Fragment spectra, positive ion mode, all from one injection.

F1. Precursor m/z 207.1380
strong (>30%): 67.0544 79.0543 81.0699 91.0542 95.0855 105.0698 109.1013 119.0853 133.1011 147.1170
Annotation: Precursor loses C2H4O2 to 147.1170. Low-mass fragments fit 147.1170 C11H15+, 133.1011 C10H13+, 119.0853 C9H11+, 109.1013 C8H13+, 105.0698 C8H9+, 95.0855 C7H11+, 91.0542 C7H7+, 81.0699 C6H9+, 79.0543 C6H7+, 67.0544 C5H7+. Commonly read as 91.0542 (benzyl or tropylium), though other structures fit. Eluted at 0.1 min.

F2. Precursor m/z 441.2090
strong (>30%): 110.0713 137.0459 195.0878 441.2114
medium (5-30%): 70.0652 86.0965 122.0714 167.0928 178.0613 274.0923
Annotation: C18H29N6O7+; most likely C18H28N6O7 as [M+H]+. No structure assigned. (p = 0.82). Eluted at 0.5 min.
Ranked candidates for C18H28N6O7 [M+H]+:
CC(C)CC(NC(=O)C(Cc1cnc[nH]1)NC(=O)CN)C(=O)NC(CC(=O)O)C(=O)O (in silico) (0.08)
CCC(C)C(NC(=O)C(Cc1cnc[nH]1)NC(=O)CN)C(=O)NC(CC(=O)O)C(=O)O (in silico) (0.06)
none of these (0.86)
Assigned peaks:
441.2114 C18H29N6O7+ (precursor)
274.0923 C11H16NO7+
195.0878 C8H11N4O2+
178.0613 C8H8N3O2+
167.0928 C7H11N4O+
137.0459 C5H5N4O+
122.0714 C6H8N3+
110.0713 C5H8N3+
86.0965 C5H12N+
70.0652 C4H8N+

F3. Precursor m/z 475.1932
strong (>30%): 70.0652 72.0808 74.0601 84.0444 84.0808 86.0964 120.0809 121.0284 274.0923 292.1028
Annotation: Low-mass fragments fit 120.0809 C8H10N+, 86.0964 C5H12N+, 84.0808 C5H10N+, 84.0444 C4H6NO+, 74.0601 C3H8NO+, 72.0808 C4H10N+, 70.0652 C4H8N+. Commonly read as 120.0809 (phenylalanine immonium), 86.0964 (leucine or isoleucine immonium), 84.0808 (lysine or pipecolate immonium), though other structures fit. Tentative formulas, best first: C20H31N2O11+ (88% of fragment height). Eluted at 0.6 min.

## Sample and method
Instrument: Q Exactive
Study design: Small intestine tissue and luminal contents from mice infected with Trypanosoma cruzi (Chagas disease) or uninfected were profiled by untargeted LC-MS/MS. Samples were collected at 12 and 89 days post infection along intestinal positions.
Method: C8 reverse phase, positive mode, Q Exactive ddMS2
Run type: pooled QC
Title: Mice GIMap Small-Intestine Positive
